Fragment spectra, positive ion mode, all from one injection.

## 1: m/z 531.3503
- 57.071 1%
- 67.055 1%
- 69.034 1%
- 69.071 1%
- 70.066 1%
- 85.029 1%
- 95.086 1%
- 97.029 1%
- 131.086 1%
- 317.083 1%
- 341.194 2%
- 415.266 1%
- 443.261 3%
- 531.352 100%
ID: Low-mass fragments fit 131.086 C10H11+, 97.029 C5H5O2+, 95.086 C7H11+, 85.029 C4H5O2+, 70.066 C4H8N+, 69.071 C5H9+, 69.034 C4H5O+, 67.055 C5H7+, 57.071 C4H9+. Often a marker: 70.066 (proline immonium); isomers are possible. Formula: undetermined. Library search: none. Energy setting: 27.5.

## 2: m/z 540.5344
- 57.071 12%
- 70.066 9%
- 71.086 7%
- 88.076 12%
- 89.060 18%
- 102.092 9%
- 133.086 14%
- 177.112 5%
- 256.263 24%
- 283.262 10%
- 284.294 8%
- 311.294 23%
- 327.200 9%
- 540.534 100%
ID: Ion formula probably C34H70NO3+. Confidence 0.86. Energy setting: 27.5.
Annotated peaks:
57.071 C4H9+
70.066 C4H8N+
71.086 C5H11+
88.076 C4H10NO+
102.092 C5H12NO+
256.263 C16H34NO+
283.262 C18H35O2+
284.294 C18H38NO+
311.294 C20H39O2+
540.534 C34H70NO3+ (precursor)

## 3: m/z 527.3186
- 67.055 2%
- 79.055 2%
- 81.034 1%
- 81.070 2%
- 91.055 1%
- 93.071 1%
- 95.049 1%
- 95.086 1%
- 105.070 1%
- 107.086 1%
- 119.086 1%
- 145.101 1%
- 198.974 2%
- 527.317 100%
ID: Low-mass fragments fit 145.101 C11H13+, 119.086 C9H11+, 107.086 C8H11+, 105.070 C8H9+, 95.086 C7H11+, 95.049 C6H7O+, 93.071 C7H9+, 91.055 C7H7+, 81.070 C6H9+, 81.034 C5H5O+, 79.055 C6H7+, 67.055 C5H7+. Often a marker: 91.055 (benzyl or tropylium); isomers are possible. Formula: undetermined. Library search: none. Energy setting: 27.5.

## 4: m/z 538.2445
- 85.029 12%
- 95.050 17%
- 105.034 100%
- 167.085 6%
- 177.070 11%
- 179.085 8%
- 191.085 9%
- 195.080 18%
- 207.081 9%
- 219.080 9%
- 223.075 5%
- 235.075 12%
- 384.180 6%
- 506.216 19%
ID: Low-mass fragments fit 95.050 C6H7O+, 85.029 C4H5O2+. Ranked ion formulas (unconfirmed): C30H36NO8+, score 0.34. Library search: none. Energy setting: 27.5.

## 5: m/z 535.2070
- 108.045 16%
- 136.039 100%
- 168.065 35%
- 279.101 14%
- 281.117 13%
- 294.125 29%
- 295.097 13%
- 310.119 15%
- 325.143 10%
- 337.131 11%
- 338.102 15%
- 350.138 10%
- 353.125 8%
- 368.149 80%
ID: Low-mass fragments fit 108.045 C6H6NO+. Ranked ion formulas (unconfirmed): C29H31N2O8+, score 0.23. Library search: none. Energy setting: 27.5.

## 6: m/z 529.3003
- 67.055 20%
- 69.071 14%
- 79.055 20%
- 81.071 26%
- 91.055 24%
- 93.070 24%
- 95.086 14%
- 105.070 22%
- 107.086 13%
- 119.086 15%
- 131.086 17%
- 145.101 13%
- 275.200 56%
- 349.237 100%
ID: Likely formula C27H44O10 ([M+H]+, ion C27H45O10+). Confidence 0.79. Energy setting: 27.5.
Annotated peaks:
67.055 C5H7+
69.071 C5H9+
79.055 C6H7+
81.071 C6H9+
91.055 C7H7+
93.070 C7H9+
95.086 C7H11+
105.070 C8H9+
107.086 C8H11+
119.086 C9H11+
131.086 C10H11+
145.101 C11H13+
275.200 C18H27O2+
349.237 C21H33O4+ loss of C6H12O6

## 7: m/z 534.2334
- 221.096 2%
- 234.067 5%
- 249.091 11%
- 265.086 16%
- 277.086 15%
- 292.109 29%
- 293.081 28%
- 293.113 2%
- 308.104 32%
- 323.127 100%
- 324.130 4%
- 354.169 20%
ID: Ion formula probably C27H36NO10+. Confidence 0.83. Energy setting: 27.5.
Annotated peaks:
249.091 C17H13O2+
265.086 C17H13O3+
277.086 C18H13O3+
292.109 C19H16O3+•
293.081 C18H13O4+
308.104 C19H16O4+•
323.127 C20H19O4+
354.169 C21H24NO4+ loss of C6H12O6

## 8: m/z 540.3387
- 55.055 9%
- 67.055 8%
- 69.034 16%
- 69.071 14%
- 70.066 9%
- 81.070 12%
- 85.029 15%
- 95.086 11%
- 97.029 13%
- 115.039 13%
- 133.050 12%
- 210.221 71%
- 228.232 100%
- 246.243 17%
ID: Likely formula C25H49NO11 ([M+H]+, ion C25H50NO11+). Confidence 0.78. Energy setting: 27.5.
Annotated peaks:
55.055 C4H7+
67.055 C5H7+
69.034 C4H5O+
69.071 C5H9+
70.066 C4H8N+
81.070 C6H9+
85.029 C4H5O2+
95.086 C7H11+
97.029 C5H5O2+
115.039 C5H7O3+
133.050 C5H9O4+
210.221 C14H28N+
228.232 C14H30NO+
246.243 C14H32NO2+

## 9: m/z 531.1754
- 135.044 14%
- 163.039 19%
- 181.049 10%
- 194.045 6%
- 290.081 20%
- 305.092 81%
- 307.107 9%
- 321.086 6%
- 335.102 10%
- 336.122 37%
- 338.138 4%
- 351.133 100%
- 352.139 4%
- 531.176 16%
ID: Ranked ion formulas (unconfirmed): C29H27N2O8+, score 0.56. The first would be C29H26N2O8 as [M+H]+. If C29H27N2O8+: assigned ions: 351.133 C20H19N2O4+, 338.138 C20H20NO4+, 336.122 C20H18NO4+, 335.102 C19H15N2O4+, 321.086 C18H13N2O4+, 307.107 C18H15N2O3+, 305.092 C18H13N2O3+, 290.081 C18H12NO3+, 194.045 C9H8NO4+, 181.049 C9H9O4+, 163.039 C9H7O3+, 135.044 C8H7O2+. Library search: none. Energy setting: 27.5.

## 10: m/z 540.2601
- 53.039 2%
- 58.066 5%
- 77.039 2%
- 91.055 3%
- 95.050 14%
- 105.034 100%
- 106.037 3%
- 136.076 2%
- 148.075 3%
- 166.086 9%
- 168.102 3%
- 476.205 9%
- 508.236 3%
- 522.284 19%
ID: Low-mass fragments fit 95.050 C6H7O+. Ranked ion formulas (unconfirmed): C30H38NO8+, score 0.21. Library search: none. Energy setting: 27.5.

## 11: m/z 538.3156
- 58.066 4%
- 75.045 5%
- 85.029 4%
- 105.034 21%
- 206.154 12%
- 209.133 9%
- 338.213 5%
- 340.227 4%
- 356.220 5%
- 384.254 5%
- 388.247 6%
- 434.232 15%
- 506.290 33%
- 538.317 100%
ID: Ion formula probably C32H44NO6+. Confidence 0.60. Energy setting: 27.5.
Annotated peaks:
58.066 C3H8N+
75.045 C3H7O2+
85.029 C4H5O2+
105.034 C7H5O+
206.154 C13H20NO+
209.133 C16H17+
338.213 C22H28NO2+
340.227 C22H30NO2+ loss of C10H14O4
356.220 C19H32O6+•
384.254 C24H34NO3+ loss of C8H10O3
388.247 C23H34NO4+ loss of C9H10O2
434.232 C27H32NO4+ loss of C5H12O2
506.290 C31H40NO5+ loss of CH4O
538.317 C32H44NO6+ (precursor)

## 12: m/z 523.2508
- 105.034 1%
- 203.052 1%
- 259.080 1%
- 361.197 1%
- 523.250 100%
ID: Composition C25H40NaO10+; not identified further. Confidence 0.92. Energy setting: 27.5.
Annotated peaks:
105.034 C7H5O+
203.052 C6H12NaO6+
259.080 C9H16NaO7+
523.250 C25H40NaO10+ (precursor)

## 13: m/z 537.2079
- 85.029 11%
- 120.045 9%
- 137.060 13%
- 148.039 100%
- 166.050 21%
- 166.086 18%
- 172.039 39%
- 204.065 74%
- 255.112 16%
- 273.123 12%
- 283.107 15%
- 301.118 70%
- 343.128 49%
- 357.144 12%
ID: Precursor loses C6H12O6 to 357.144. Low-mass fragments fit 85.029 C4H5O2+. Ranked ion formulas (unconfirmed): C25H33N2O11+, score 0.42. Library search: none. Energy setting: 27.5.

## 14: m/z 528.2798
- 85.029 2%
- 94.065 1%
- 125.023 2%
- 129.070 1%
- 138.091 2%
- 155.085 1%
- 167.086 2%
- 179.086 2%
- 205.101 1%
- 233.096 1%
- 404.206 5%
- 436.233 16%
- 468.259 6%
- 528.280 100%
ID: Ion formula probably C26H42NO10+. Confidence 0.62. Energy setting: 27.5.
Annotated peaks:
85.029 C4H5O2+
94.065 C6H8N+
125.023 C6H5O3+
129.070 C10H9+
138.091 C8H12NO+
155.085 C12H11+
167.086 C13H11+
179.086 C14H11+
205.101 C16H13+
233.096 C17H13O+
404.206 C19H32O9+•
436.233 C23H34NO7+ loss of C3H8O3
468.259 C24H38NO8+ loss of C2H4O2
528.280 C26H42NO10+ (precursor)

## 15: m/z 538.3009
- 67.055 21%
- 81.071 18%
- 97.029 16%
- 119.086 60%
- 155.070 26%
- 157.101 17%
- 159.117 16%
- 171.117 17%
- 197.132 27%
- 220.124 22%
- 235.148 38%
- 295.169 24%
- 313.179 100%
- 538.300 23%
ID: Tentatively Scutebata E, CC(=O)OC1C(OC(C)=O)C2(C)OC3(CCC2(C)C2C(OC(=O)C(C)C)CC=C(C)C12C)COC(=O)C3 or a related isomer (C28H40O9, [M+NH4]+). Confidence 0.50. Energy setting: 27.5.
Annotated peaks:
67.055 C5H7+
81.071 C6H9+
97.029 C5H5O2+
119.086 C9H11+
155.070 C8H11O3+
157.101 C12H13+
159.117 C12H15+
171.117 C13H15+
197.132 C15H17+
220.124 C17H16+•
235.148 C18H19+
295.169 C20H23O2+
313.179 C20H25O3+
538.300 C28H44NO9+ (precursor)
Structure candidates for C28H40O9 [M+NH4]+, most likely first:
Scutebata E, CC(=O)OC1C(OC(C)=O)C2(C)OC3(CCC2(C)C2C(OC(=O)C(C)C)CC=C(C)C12C)COC(=O)C3 (0.10)
other (0.90)

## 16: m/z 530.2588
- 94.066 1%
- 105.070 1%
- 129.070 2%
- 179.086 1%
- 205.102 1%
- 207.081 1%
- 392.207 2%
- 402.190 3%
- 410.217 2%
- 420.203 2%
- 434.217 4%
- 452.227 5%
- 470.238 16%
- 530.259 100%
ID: Ion formula probably C25H40NO11+. Confidence 0.81. Energy setting: 27.5.
Annotated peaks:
94.066 C6H8N+
105.070 C8H9+
129.070 C10H9+
179.086 C14H11+
205.102 C16H13+
207.081 C15H11O+
392.207 C21H30NO6+ loss of C4H10O5
402.190 C22H28NO6+ loss of C3H12O5
410.217 C21H32NO7+ loss of C4H8O4
420.203 C22H30NO7+ loss of C3H10O4
434.217 C23H32NO7+ loss of C2H8O4
452.227 C23H34NO8+ loss of C2H6O3
470.238 C23H36NO9+ loss of C2H4O2
530.259 C25H40NO11+ (precursor)

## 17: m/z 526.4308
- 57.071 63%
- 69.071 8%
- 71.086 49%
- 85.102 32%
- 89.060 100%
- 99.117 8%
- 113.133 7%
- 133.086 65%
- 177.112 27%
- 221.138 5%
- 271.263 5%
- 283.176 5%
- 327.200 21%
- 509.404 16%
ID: Tentatively CCCCCCCCCCCCCOCCOCCOCCOCCOCCOCCOCCO or a related isomer (C27H56O8, [M+NH4]+). Likely class: Organooxygen compounds. Confidence 0.68. Energy setting: 27.5.
Annotated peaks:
57.071 C4H9+
69.071 C5H9+
71.086 C5H11+
85.102 C6H13+
99.117 C7H15+
113.133 C8H17+
271.263 C17H35O2+
283.176 C12H27O7+
327.200 C14H31O8+ loss of C13H29N
509.404 C27H57O8+ loss of NH3
Structure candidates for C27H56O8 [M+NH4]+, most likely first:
CCCCCCCCCCCCCOCCOCCOCCOCCOCCOCCOCCO (0.68)
CC(C)CCCCCCCCCCOCCOCCOCCOCCOCCOCCOCCO (0.04)
other (0.28)

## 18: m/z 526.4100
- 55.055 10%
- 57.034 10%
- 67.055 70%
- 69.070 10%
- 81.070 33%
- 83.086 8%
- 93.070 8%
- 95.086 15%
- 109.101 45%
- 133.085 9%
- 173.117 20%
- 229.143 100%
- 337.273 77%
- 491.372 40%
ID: Ion formula probably C30H56NO6+. Energy setting: 27.5.
Annotated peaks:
55.055 C4H7+
57.034 C3H5O+
67.055 C5H7+
69.070 C5H9+
81.070 C6H9+
83.086 C6H11+
93.070 C7H9+
95.086 C7H11+
109.101 C8H13+
173.117 C9H17O3+
229.143 C12H21O4+
337.273 C21H37O3+ loss of C9H19NO3
491.372 C30H51O5+ loss of H2O + NH3

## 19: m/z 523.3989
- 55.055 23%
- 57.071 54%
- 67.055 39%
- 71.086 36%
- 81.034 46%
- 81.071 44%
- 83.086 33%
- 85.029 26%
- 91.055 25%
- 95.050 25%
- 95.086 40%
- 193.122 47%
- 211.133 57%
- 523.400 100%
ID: Ion formula probably C31H55O6+. Confidence 0.81. Energy setting: 27.5.
Annotated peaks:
55.055 C4H7+
57.071 C4H9+
67.055 C5H7+
71.086 C5H11+
81.034 C5H5O+
81.071 C6H9+
83.086 C6H11+
85.029 C4H5O2+
91.055 C7H7+
95.050 C6H7O+
95.086 C7H11+
193.122 C12H17O2+
211.133 C12H19O3+
523.400 C31H55O6+ (precursor)

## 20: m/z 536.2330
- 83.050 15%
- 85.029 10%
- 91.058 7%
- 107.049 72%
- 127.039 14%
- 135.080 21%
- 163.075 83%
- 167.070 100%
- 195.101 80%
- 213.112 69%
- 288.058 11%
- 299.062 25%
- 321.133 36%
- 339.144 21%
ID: Likely formula C23H34O13 ([M+NH4]+, ion C23H38NO13+). Confidence 0.80. Energy setting: 27.5.
Annotated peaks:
83.050 C5H7O+
85.029 C4H5O2+
107.049 C7H7O+
127.039 C6H7O3+
135.080 C9H11O+
163.075 C10H11O2+
167.070 C9H11O3+
195.101 C11H15O3+
213.112 C11H17O4+
299.062 C9H15O11+
339.144 C17H23O7+ loss of C6H15NO6

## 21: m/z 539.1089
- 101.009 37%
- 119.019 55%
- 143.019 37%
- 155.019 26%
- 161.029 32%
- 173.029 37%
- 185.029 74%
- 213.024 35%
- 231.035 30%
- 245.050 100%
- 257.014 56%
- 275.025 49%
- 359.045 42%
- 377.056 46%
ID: Precursor loses C6H10O5 to 377.056, C6H12O6 to 359.045. Formula: undetermined. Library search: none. Energy setting: 27.5.

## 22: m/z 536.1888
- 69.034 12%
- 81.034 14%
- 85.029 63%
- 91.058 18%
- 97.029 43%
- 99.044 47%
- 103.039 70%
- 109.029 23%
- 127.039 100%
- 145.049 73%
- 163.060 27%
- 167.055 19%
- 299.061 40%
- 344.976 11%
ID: Low-mass fragments fit 127.039 C6H7O3+, 109.029 C6H5O2+, 103.039 C4H7O3+, 99.044 C5H7O2+, 97.029 C5H5O2+, 85.029 C4H5O2+, 81.034 C5H5O+, 69.034 C4H5O+. Formula: undetermined. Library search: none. Energy setting: 27.5.

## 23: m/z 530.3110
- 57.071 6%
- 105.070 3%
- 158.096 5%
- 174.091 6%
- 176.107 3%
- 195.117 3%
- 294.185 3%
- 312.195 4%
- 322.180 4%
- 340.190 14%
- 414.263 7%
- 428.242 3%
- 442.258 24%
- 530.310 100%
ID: Ion formula probably C30H44NO7+. Confidence 0.85. Energy setting: 27.5.
Annotated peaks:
57.071 C4H9+
105.070 C8H9+
158.096 C11H12N+
174.091 C11H12NO+
176.107 C11H14NO+
195.117 C15H15+
294.185 C20H24NO+
312.195 C20H26NO2+
322.180 C21H24NO2+
340.190 C21H26NO3+ loss of C9H18O4
414.263 C25H36NO4+ loss of C5H8O3
428.242 C25H34NO5+ loss of C5H10O2
442.258 C26H36NO5+ loss of C4H8O2
530.310 C30H44NO7+ (precursor)

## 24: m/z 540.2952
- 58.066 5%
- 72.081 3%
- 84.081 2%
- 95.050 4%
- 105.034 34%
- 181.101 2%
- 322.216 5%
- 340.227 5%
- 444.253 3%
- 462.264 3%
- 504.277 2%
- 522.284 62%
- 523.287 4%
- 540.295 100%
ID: Tentatively CCN1CC2(C)CCC(O)C34C1C(CC23)C12CCC(C(O)C14)C(O)(COC(=O)c1ccccc1)C2OC(C)=O or a related isomer (C31H41NO7, [M+H]+). Likely class: Prenol lipids. Confidence 0.51. Energy setting: 27.5.
Annotated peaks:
58.066 C3H8N+
72.081 C4H10N+
95.050 C6H7O+
105.034 C7H5O+
322.216 C22H28NO+
340.227 C22H30NO2+
444.253 C29H34NO3+ loss of C2H8O4
462.264 C29H36NO4+ loss of C2H6O3
522.284 C31H40NO6+ loss of H2O
540.295 C31H42NO7+ (precursor)
Structure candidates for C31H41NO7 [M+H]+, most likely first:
CCN1CC2(C)CCC(O)C34C1C(CC23)C12CCC(C(O)C14)C(O)(COC(=O)c1ccccc1)C2OC(C)=O (0.25)
CCN1CC2(C)CCC(O)C34C1C(CC23)C12CCC(C(O)C14)C(O)(COC(C)=O)C2OC(=O)c1ccccc1 (in silico) (0.03)
other (0.72)

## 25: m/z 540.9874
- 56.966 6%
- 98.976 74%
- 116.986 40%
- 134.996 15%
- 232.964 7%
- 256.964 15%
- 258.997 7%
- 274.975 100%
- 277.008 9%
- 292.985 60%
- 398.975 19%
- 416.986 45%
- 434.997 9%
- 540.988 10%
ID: Reads as inorganic or metal-containing ion. Confidence 0.80. Energy setting: 27.5.

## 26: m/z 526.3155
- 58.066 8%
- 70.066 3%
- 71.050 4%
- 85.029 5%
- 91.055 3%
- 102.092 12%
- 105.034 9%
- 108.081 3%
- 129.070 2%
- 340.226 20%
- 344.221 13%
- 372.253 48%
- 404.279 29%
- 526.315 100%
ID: Likely formula C31H43NO6 ([M+H]+, ion C31H44NO6+). Likely class: Prenol lipids. Confidence 0.84. Energy setting: 27.5.
Annotated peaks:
58.066 C3H8N+
70.066 C4H8N+
71.050 C4H7O+
85.029 C4H5O2+
91.055 C7H7+
102.092 C5H12NO+
105.034 C7H5O+
108.081 C7H10N+
129.070 C10H9+
340.226 C22H30NO2+ loss of C9H14O4
344.221 C21H30NO3+ loss of C10H14O3
372.253 C23H34NO3+ loss of C8H10O3
404.279 C24H38NO4+ loss of C7H6O2
526.315 C31H44NO6+ (precursor)
Structure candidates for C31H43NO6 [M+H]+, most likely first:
14-Benzoyltalatizamine, CCN1CC2(COC)CCC(OC)C34C5CC6C(OC)CC(O)(C(CC23)C14)C5C6OC(=O)c1ccccc1 (0.32)
CCN1CC2(COC)CCC(OC)C34C5CC6(O)C(OC)CC(C(CC23)C14)C5C6OC(=O)c1ccccc1 (0.14)
other (0.54)

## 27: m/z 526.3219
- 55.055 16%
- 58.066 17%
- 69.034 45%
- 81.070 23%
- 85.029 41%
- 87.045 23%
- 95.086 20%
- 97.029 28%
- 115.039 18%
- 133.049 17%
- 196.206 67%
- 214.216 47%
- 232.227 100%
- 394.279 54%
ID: Ion formula probably C24H48NO11+. Confidence 0.87. Energy setting: 27.5.
Annotated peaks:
55.055 C4H7+
58.066 C3H8N+
69.034 C4H5O+
81.070 C6H9+
85.029 C4H5O2+
87.045 C4H7O2+
95.086 C7H11+
97.029 C5H5O2+
115.039 C5H7O3+
133.049 C5H9O4+
196.206 C13H26N+
214.216 C13H28NO+
232.227 C13H30NO2+
394.279 C19H40NO7+ loss of C5H8O4

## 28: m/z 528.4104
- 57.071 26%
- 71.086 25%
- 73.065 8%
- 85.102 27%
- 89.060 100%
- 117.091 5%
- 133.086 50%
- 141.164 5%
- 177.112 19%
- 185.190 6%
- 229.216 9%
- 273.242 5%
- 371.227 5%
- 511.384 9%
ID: Likely CCCCCCCCCCOCCOCCOCCOCCOCCOCCOCCOCCO or a close isomer (C26H54O9, [M+NH4]+). Likely class: Organooxygen compounds. Confidence 0.71. Energy setting: 27.5.
Annotated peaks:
57.071 C4H9+
71.086 C5H11+
73.065 C4H9O+
85.102 C6H13+
89.060 C4H9O2+
117.091 C6H13O2+
133.086 C6H13O3+
141.164 C10H21+
177.112 C8H17O4+
185.190 C12H25O+
229.216 C14H29O2+
273.242 C16H33O3+
371.227 C16H35O9+ loss of C10H23N
511.384 C26H55O9+ loss of NH3
Structure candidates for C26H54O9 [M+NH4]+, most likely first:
CCCCCCCCCCOCCOCCOCCOCCOCCOCCOCCOCCO (0.71)
other (0.29)

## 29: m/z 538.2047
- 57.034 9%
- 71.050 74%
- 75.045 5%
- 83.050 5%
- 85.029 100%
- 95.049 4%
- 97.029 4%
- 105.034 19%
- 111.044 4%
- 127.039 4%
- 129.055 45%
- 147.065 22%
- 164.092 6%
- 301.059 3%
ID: Low-mass fragments fit 129.055 C6H9O3+, 85.029 C4H5O2+, 83.050 C5H7O+, 71.050 C4H7O+. Ranked ion formulas (unconfirmed): C27H33NNaO9+, score 0.14. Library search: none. Energy setting: 27.5.

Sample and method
Organism listed for the study: Aconitum carmichaelii
MS platform: Q Exactive
Dataset: Reference metabolome of Aconitum carmichaelii, several tissues, redundant spectra removed
